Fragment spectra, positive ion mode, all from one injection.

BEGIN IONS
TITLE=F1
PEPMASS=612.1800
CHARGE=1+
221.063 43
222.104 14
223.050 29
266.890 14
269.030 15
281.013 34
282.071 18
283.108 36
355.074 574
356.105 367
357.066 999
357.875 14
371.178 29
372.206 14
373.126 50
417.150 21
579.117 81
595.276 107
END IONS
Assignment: Reads as siloxane background ion. A better scan would help confirm this. Observed at 1225 s.

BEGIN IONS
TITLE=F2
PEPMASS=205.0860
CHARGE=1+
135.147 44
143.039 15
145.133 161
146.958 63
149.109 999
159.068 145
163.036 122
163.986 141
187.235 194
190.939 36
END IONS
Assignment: Best ion formula, uncertain: C12H13O3+. A better scan would help confirm this. Much of the strong signal is not assigned to this ion. Observed at 1151 s.

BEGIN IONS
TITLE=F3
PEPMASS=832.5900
184.037 999 C4H11NO5P+
355.163 19
476.366 17
504.310 12
522.512 16
550.314 16
576.291 16
578.356 11
731.660 16
747.284 14
772.002 14
772.724 37
773.780 15
774.863 12
814.751 20
815.740 89
END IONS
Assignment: Likely formula C48H82NO8P ([M+H]+, ion C48H83NO8P+). A better scan would help confirm this. Observed at 1099 s.

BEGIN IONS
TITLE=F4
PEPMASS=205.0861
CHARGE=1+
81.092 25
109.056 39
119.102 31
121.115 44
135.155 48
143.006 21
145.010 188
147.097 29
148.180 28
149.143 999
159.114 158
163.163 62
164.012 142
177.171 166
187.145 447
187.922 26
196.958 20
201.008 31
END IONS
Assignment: Best ion formula, uncertain: C12H13O3+. A better scan would help confirm this. Much of the strong signal is not assigned to this ion. Observed at 1069 s.

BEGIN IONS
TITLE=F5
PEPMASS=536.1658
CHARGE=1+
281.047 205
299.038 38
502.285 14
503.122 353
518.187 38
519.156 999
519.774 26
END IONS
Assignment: Reads as siloxane background ion. A better scan would help confirm this. Observed at 1115 s.

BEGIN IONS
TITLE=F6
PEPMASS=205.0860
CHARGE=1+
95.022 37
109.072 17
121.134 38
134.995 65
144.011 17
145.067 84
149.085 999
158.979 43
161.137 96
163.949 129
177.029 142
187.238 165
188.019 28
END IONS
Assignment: Best ion formula, uncertain: C12H13O3+. A better scan would help confirm this. Much of the strong signal is not assigned to this ion. Observed at 1094 s.

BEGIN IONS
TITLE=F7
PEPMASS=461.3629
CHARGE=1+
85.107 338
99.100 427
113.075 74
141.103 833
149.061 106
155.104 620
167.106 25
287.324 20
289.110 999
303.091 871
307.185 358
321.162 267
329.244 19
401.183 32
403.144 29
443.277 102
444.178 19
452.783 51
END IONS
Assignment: Best ion formula, uncertain: C29H49O4+. A better scan would help confirm this. Much of the strong signal is not assigned to this ion. Observed at 1142 s.

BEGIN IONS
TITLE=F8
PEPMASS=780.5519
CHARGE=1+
95.086 17
146.982 898 C2H5NaO4P+
239.238 14
263.238 17
441.239 24
465.239 62 C23H39NaO6P+
478.331 11
502.331 11
575.505 494
597.487 999
598.503 12
721.480 285 C39H71NaO8P+ loss of C3H9N
780.554 104 C42H80NNaO8P+ precursor
END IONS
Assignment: Likely formula C42H80NO8P ([M+Na]+, ion C42H80NNaO8P+). Observed at 1129 s.

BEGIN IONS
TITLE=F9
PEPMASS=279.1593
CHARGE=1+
149.024 999 C8H5O3+
188.054 14
242.838 14
279.157 49 C16H23O4+ precursor
END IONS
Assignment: Likely formula C16H22O4 ([M+H]+, ion C16H23O4+). Observed at 1187 s.
Ranked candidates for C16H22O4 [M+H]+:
- Dibutyl phthalate, CCCCOC(=O)c1ccccc1C(=O)OCCCC, p=0.34
- Diisobutyl phthalate, CC(C)COC(=O)c1ccccc1C(=O)OCC(C)C, p=0.05
- Octyl hydrogen phthalate, CCCCCCCCOC(=O)c1ccccc1C(=O)O, p=0.05
- other, p=0.56

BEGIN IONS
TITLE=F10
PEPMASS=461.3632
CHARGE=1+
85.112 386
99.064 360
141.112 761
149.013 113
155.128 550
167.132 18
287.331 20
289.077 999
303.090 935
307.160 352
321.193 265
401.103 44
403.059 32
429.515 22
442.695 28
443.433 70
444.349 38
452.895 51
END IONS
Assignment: Composition C29H49O4+; not identified further. A better scan would help confirm this. Much of the strong signal is not assigned to this ion. Observed at 1068 s.

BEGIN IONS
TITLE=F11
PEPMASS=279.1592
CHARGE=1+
102.062 15
138.027 15
149.024 999 C8H5O3+
149.878 16
201.967 17
279.159 29 C16H23O4+ precursor
END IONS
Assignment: Likely formula C16H22O4 ([M+H]+, ion C16H23O4+). Observed at 1089 s.
Ranked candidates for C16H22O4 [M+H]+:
- Octyl hydrogen phthalate, CCCCCCCCOC(=O)c1ccccc1C(=O)O, p=0.30
- Diisobutyl phthalate, CC(C)COC(=O)c1ccccc1C(=O)OCC(C)C, p=0.05
- Dibutyl phthalate, CCCCOC(=O)c1ccccc1C(=O)OCCCC, p=0.05
- other, p=0.60

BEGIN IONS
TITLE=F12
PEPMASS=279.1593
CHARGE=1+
94.099 13
149.024 999 C8H5O3+
158.847 14
163.208 12
279.158 41 C16H23O4+ precursor
END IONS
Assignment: Likely formula C16H22O4 ([M+H]+, ion C16H23O4+). Observed at 1223 s.
Ranked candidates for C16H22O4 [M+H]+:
- Octyl hydrogen phthalate, CCCCCCCCOC(=O)c1ccccc1C(=O)O, p=0.32
- Diisobutyl phthalate, CC(C)COC(=O)c1ccccc1C(=O)OCC(C)C, p=0.05
- Dibutyl phthalate, CCCCOC(=O)c1ccccc1C(=O)OCCCC, p=0.05
- other, p=0.58

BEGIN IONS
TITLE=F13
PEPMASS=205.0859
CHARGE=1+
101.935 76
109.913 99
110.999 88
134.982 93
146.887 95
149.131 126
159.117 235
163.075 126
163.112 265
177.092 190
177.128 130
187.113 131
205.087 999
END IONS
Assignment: Best ion formula, uncertain: C12H13O3+. A better scan would help confirm this. Observed at 1207 s.

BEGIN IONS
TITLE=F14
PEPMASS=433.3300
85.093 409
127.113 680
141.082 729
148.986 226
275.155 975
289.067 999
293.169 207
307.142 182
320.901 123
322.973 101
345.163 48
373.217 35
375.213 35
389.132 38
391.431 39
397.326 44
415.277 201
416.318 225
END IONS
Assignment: Best ion formula, uncertain: C27H45O4+. A better scan would help confirm this. Much of the strong signal is not assigned to this ion. Observed at 1076 s.

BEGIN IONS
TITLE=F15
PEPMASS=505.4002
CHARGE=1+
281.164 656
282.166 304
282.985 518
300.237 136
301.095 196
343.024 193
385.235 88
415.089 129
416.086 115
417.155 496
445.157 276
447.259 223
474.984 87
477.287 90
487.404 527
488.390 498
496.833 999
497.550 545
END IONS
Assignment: Best ion formula, uncertain: C30H53N2O4+. A better scan would help confirm this. Much of the strong signal is not assigned to this ion. Observed at 1117 s.

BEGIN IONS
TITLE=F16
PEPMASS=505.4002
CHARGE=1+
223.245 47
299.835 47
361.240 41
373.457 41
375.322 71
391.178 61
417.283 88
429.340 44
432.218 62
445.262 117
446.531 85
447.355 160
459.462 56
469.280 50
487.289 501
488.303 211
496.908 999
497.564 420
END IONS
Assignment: Best ion formula, uncertain: C30H53N2O4+. A better scan would help confirm this. Much of the strong signal is not assigned to this ion. Observed at 1090 s.

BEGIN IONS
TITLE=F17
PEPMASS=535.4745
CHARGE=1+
93.070 85 C7H9+
95.086 445 C7H11+
97.101 226 C7H13+
107.086 99 C8H11+
109.101 475 C8H13+
111.081 35 C7H11O+
111.117 114 C8H15+
121.101 342 C9H13+
123.117 205 C9H15+
135.117 272 C10H15+
137.133 70 C10H17+
149.133 91 C11H17+
153.128 22 C10H17O+
191.180 139 C14H23+
209.190 277 C14H25O+
235.243 25 C17H31+
253.253 108 C17H33O+
535.473 999 C34H63O4+ precursor
END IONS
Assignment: Best ion formula, uncertain: C34H63O4+. Observed at 1073 s.

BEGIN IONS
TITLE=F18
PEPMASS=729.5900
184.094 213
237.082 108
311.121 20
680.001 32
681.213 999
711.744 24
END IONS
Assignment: Best ion formula, uncertain: C41H82N2O6P+. A better scan would help confirm this. Much of the strong signal is not assigned to this ion. Observed at 1113 s.

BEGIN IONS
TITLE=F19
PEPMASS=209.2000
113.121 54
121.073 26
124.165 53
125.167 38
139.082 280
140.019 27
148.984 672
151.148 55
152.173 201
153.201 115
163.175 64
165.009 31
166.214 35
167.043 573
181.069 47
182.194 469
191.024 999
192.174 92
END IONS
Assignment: Best ion formula, uncertain: C13H25N2+. A better scan would help confirm this. Much of the strong signal is not assigned to this ion. Observed at 1143 s.

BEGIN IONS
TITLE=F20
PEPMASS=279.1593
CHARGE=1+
90.040 15
121.020 14
149.024 999 C8H5O3+
232.071 15
244.155 13
279.157 47 C16H23O4+ precursor
END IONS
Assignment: Likely formula C16H22O4 ([M+H]+, ion C16H23O4+). Likely class: Benzene and substituted derivatives. Observed at 1152 s.
Ranked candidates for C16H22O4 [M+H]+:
- Octyl hydrogen phthalate, CCCCCCCCOC(=O)c1ccccc1C(=O)O, p=0.30
- Diisobutyl phthalate, CC(C)COC(=O)c1ccccc1C(=O)OCC(C)C, p=0.05
- Dibutyl phthalate, CCCCOC(=O)c1ccccc1C(=O)OCCCC, p=0.05
- other, p=0.60

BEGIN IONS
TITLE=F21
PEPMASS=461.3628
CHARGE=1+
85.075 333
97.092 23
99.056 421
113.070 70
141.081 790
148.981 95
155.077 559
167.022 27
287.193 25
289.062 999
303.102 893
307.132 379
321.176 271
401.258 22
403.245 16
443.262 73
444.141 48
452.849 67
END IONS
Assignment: Composition C29H49O4+; not identified further. A better scan would help confirm this. Much of the strong signal is not assigned to this ion. Observed at 1209 s.

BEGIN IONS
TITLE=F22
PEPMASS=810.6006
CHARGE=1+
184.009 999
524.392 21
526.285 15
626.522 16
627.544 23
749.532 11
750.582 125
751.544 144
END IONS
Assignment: Best ion formula, uncertain: C46H85NO8P+. A better scan would help confirm this. Observed at 1227 s.

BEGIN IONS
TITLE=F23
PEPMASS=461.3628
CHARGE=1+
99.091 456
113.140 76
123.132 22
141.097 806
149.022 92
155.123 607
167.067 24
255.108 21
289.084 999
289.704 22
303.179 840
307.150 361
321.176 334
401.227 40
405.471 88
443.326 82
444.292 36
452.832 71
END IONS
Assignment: Composition C29H49O4+; not identified further. A better scan would help confirm this. Much of the strong signal is not assigned to this ion. Observed at 1104 s.

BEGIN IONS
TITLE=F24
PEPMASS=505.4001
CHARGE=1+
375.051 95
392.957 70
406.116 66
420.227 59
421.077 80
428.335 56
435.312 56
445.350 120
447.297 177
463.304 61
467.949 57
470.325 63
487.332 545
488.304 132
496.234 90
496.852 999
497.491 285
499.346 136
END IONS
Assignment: Best ion formula, uncertain: C30H53N2O4+. A better scan would help confirm this. Much of the strong signal is not assigned to this ion. Observed at 1149 s.

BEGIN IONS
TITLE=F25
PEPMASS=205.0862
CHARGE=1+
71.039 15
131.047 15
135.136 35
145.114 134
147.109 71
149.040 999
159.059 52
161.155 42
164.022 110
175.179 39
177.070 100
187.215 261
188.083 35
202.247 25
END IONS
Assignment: Best ion formula, uncertain: C12H13O3+. Observed at 1178 s.

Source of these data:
Mass spectrometer: LTQ Velos ETD
Sample: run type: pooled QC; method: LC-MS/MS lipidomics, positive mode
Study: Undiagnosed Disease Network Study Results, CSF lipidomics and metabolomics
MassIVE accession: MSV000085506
